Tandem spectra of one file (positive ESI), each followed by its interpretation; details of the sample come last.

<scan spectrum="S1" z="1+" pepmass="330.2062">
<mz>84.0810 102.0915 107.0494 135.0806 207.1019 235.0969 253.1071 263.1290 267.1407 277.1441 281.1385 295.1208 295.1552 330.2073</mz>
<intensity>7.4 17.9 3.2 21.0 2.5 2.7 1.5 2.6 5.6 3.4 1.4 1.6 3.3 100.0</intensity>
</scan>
Tentatively CN(C)CC(O)COc1ccc(C(C)(C)c2ccc(O)cc2)cc1 or a related isomer (C20H27NO3, [M+H]+). Confidence 0.50. tR 6.2 min.
Structure candidates for C20H27NO3 [M+H]+, most likely first: CN(C)CC(O)COc1ccc(C(C)(C)c2ccc(O)cc2)cc1 (35%); CCNCC(O)COc1ccc(C(C)(C)c2ccc(O)cc2)cc1 (in silico) (7%); not listed (58%)
Fragment ions: 330.2073 C20H28NO3+ (precursor); 207.1019 C12H15O3+; 135.0806 C9H11O+; 107.0494 C7H7O+; 102.0915 C5H12NO+; 84.0810 C5H10N+

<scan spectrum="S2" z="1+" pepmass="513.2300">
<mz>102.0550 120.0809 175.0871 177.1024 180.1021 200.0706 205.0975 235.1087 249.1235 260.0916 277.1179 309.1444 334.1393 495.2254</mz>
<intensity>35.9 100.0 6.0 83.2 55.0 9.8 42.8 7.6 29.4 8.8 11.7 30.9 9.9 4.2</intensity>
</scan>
Fragments with one fitting formula: 120.0809 C8H10N+, 102.0550 C4H8NO2+. tR 6.2 min.

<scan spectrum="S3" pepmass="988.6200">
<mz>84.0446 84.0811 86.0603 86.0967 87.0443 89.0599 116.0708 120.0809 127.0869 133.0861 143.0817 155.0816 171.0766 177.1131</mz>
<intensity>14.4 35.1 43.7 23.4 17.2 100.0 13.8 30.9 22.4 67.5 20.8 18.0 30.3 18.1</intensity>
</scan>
Fragments with one fitting formula: 171.0766 C7H11N2O3+, 155.0816 C7H11N2O2+, 143.0817 C6H11N2O2+, 133.0861 C6H13O3+, 127.0869 C6H11N2O+, 120.0809 C8H10N+, 116.0708 C5H10NO2+, 89.0599 C4H9O2+, 87.0443 C4H7O2+, 86.0967 C5H12N+, 86.0603 C4H8NO+, 84.0811 C5H10N+, 84.0446 C4H6NO+. tR 6.3 min.

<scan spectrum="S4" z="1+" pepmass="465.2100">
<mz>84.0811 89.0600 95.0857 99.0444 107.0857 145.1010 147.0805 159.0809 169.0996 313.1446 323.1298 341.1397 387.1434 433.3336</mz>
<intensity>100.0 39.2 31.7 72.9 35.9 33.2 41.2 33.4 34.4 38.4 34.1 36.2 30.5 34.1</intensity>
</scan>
Fragments with one fitting formula: 145.1010 C11H13+, 107.0857 C8H11+, 99.0444 C5H7O2+, 95.0857 C7H11+, 89.0600 C4H9O2+, 84.0811 C5H10N+. tR 6.5 min.

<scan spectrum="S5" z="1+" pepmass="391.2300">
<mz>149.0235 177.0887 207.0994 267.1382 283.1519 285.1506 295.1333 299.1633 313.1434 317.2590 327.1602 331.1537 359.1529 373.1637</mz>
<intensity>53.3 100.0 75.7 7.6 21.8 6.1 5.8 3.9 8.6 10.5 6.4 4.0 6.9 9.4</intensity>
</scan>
Likely Hexa(methoxymethyl)melamine, COCN(COC)c1nc(N(COC)COC)nc(N(COC)COC)n1 (C15H30N6O6, [M+H]+). Confidence 0.75. tR 7.0 min.
Structure candidates for C15H30N6O6 [M+H]+, most likely first: Hexa(methoxymethyl)melamine, COCN(COC)c1nc(N(COC)COC)nc(N(COC)COC)n1 (75%); not listed (25%)
Fragment ions: 207.0994 C8H11N6O+; 177.0887 C7H9N6+; 149.0235 C8H5O3+

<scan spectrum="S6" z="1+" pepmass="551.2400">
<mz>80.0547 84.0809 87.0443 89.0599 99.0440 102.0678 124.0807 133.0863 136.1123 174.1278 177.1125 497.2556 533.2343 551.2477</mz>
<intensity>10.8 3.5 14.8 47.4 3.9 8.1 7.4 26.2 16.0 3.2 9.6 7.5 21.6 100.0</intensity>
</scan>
Fragments with one fitting formula: 174.1278 C12H16N+, 136.1123 C9H14N+, 133.0863 C6H13O3+, 99.0440 C5H7O2+, 89.0599 C4H9O2+, 87.0443 C4H7O2+, 84.0809 C5H10N+. tR 7.5 min.

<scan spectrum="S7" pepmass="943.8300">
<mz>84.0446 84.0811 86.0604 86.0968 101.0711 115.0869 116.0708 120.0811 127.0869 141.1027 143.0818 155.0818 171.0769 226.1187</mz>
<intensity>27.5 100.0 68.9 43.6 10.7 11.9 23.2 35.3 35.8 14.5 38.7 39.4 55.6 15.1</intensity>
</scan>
Fragments with one fitting formula: 171.0769 C7H11N2O3+, 155.0818 C7H11N2O2+, 143.0818 C6H11N2O2+, 141.1027 C7H13N2O+, 127.0869 C6H11N2O+, 120.0811 C8H10N+, 116.0708 C5H10NO2+, 115.0869 C5H11N2O+, 101.0711 C4H9N2O+, 86.0968 C5H12N+, 86.0604 C4H8NO+, 84.0811 C5H10N+, 84.0446 C4H6NO+. tR 7.8 min.

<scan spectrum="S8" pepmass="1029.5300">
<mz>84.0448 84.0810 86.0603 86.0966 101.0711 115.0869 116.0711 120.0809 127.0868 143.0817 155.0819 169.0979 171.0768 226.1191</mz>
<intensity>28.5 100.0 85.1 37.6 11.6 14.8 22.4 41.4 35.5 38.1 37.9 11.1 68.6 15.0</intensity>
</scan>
Fragments with one fitting formula: 171.0768 C7H11N2O3+, 169.0979 C8H13N2O2+, 155.0819 C7H11N2O2+, 143.0817 C6H11N2O2+, 127.0868 C6H11N2O+, 120.0809 C8H10N+, 116.0711 C5H10NO2+, 115.0869 C5H11N2O+, 101.0711 C4H9N2O+, 86.0966 C5H12N+, 86.0603 C4H8NO+, 84.0810 C5H10N+, 84.0448 C4H6NO+. tR 7.8 min.

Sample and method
Source given for the study: environmental samples
MS platform: Q Exactive
Preparation in this study: Water samples extracted by solid-phase extraction (PPL), analyzed by LC-MS/MS on a Q Exactive, positive-mode data-dependent acquisition.
Sample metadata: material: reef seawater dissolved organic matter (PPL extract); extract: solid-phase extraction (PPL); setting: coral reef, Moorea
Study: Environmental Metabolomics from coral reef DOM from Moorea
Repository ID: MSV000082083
